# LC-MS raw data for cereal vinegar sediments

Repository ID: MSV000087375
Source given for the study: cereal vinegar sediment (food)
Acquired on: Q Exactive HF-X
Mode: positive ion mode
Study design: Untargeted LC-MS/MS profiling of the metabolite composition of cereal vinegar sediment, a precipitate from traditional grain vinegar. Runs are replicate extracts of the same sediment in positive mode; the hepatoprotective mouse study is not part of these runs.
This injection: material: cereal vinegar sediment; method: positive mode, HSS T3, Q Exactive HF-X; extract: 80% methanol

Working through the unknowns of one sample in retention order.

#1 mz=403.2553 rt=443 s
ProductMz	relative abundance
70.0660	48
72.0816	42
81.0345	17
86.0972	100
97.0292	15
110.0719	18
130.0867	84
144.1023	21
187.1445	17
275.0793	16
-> Ion formula probably C18H35N4O6+. Another ion of the same compound would help confirm this.
Annotated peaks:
  70.0660: C4H8N+
  72.0816: C4H10N+
  81.0345: C5H5O+
  86.0972: C5H12N+
  97.0292: C5H5O2+
  110.0719: C5H8N3+
  130.0867: C6H12NO2+
  144.1023: C7H14NO2+
  187.1445: C9H19N2O2+

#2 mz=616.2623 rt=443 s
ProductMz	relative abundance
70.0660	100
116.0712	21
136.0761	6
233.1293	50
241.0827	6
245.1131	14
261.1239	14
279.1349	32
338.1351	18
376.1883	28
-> Fragments with one fitting formula: 136.0761 C8H10NO+, 116.0712 C5H10NO2+, 70.0660 C4H8N+. No confident formula. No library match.

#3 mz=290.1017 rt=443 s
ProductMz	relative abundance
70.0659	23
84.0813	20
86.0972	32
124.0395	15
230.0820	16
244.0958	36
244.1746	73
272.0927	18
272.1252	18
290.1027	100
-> Ion formula probably C15H16NO5+. This scan alone may not settle the call.
